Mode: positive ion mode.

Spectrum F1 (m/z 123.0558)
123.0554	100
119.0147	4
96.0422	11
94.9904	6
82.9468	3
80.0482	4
Best ion formula, uncertain: C6H7N2O+. Another ion of the same compound would help confirm this. Retention time: 0.4 min.

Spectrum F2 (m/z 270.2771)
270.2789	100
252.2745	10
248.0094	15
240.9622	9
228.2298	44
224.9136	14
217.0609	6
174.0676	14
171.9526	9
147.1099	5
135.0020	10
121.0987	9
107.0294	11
Best ion formula, uncertain: C17H36NO+. This scan alone may not settle the call. Retention time: 10.4 min.

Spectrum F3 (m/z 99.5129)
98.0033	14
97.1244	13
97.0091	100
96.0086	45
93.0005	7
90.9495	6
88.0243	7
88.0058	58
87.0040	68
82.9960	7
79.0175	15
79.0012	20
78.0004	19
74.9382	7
Formula: undetermined. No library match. Retention time: 13.4 min.

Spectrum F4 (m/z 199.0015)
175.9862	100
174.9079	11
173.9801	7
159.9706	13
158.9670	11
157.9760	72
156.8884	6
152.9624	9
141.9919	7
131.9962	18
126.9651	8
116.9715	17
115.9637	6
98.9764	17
Reads as inorganic or metal-containing ion. This scan alone may not settle the call. Confidence 0.78. Retention time: 13.3 min.

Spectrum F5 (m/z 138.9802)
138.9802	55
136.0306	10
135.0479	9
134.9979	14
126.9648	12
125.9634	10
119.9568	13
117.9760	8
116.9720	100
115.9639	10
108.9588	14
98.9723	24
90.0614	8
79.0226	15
Reads as inorganic or metal-containing ion. This scan alone may not settle the call. Confidence 0.78. Retention time: 13.3 min.

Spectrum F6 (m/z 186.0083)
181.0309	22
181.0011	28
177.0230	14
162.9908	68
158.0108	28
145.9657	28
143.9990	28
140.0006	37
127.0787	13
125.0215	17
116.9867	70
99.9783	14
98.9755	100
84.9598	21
Likely calcium adduct ion: CaC6H7N2ONa+. Confidence 0.91. Retention time: 0.5 min.

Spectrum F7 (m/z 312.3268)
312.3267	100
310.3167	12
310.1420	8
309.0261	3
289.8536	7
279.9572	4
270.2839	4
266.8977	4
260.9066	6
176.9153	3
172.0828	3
Best ion formula, uncertain: C20H42NO+. This scan alone may not settle the call. Retention time: 11.5 min.

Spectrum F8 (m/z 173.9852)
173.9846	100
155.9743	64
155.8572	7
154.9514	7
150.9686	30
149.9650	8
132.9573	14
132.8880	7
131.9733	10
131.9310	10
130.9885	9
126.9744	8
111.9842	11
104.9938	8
Likely formula C5H3NO4S ([M+H]+, ion C5H4NO4S+). Retention time: 3.1 min.

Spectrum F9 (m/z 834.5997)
834.6022	31	C48H85NO8P+ precursor
832.5867	9
778.6196	5
776.5764	6
654.5914	4
653.5914	3
652.5872	4	C40H78NO5+
651.5297	6
579.5316	5	C37H71O4+
575.4970	5
185.0762	6
184.0732	100	C5H15NO4P+
146.9834	4
86.0959	5	C5H12N+
Likely the lipid PC 40:6 (C48H84NO8P, [M+H]+). Confidence 0.74. Retention time: 11.4 min.

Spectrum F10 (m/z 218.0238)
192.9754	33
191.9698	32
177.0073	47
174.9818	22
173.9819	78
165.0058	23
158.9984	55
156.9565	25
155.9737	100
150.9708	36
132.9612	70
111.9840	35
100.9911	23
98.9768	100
Reads as inorganic or metal-containing ion. This scan alone may not settle the call. Confidence 0.78. Retention time: 15.0 min.

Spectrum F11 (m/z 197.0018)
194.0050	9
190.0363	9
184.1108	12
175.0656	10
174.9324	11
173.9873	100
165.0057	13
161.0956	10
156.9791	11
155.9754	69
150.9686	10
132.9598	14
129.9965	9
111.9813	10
Reads as inorganic or metal-containing ion. Confidence 0.80. Retention time: 4.7 min.

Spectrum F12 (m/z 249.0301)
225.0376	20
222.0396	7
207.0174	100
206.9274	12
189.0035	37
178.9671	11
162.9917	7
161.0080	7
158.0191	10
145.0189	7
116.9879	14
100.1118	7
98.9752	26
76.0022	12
Precursor loses C5H8O4 to 116.9879. Formula: undetermined. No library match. Retention time: 2.2 min.

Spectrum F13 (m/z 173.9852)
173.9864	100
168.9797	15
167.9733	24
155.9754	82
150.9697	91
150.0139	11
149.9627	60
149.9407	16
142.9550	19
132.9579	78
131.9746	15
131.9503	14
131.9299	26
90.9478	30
Reads as inorganic or metal-containing ion. Confidence 0.80. Retention time: 13.8 min.

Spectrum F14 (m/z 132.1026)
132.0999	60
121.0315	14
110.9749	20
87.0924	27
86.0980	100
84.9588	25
Precursor loses CH2O2 to 86.0980. Formula: undetermined. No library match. Retention time: 2.2 min.

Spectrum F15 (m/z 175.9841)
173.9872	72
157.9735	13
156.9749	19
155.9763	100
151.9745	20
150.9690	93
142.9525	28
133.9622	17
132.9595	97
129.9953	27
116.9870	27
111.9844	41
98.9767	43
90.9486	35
Reads as inorganic or metal-containing ion. Confidence 0.80. Retention time: 15.0 min.

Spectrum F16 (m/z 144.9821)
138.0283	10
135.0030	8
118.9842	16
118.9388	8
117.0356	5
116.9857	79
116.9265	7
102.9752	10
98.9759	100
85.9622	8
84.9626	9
Precursor loses CH2O2 to 98.9759. Formula: undetermined. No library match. Retention time: 2.3 min.

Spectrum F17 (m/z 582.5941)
539.5323	5
538.5400	31
537.5375	85	C34H69N2O2+
537.4317	3
449.2193	3
369.1615	4
300.3133	11
299.3066	39	C18H39N2O+
284.2856	4
283.2846	15
282.2802	100	C18H36NO+
281.2967	28	C18H37N2+
254.2491	4
[M+NH4]+ of C36H72N2O2; probably N-[2-(hexadecanoylamino)ethyl]octadecanamide, CCCCCCCCCCCCCCCCCC(=O)NCCNC(=O)CCCCCCCCCCCCCCC or a near isomer. Confidence 0.73. Retention time: 12.6 min.
Possible structures for C36H72N2O2 [M+NH4]+ (probability): 0.73 N-[2-(hexadecanoylamino)ethyl]octadecanamide, CCCCCCCCCCCCCCCCCC(=O)NCCNC(=O)CCCCCCCCCCCCCCC; 0.27 something else

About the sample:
Acquired on: maXis
Sample metadata: run type: pooled QC
Data set: CalTech murine model autism study
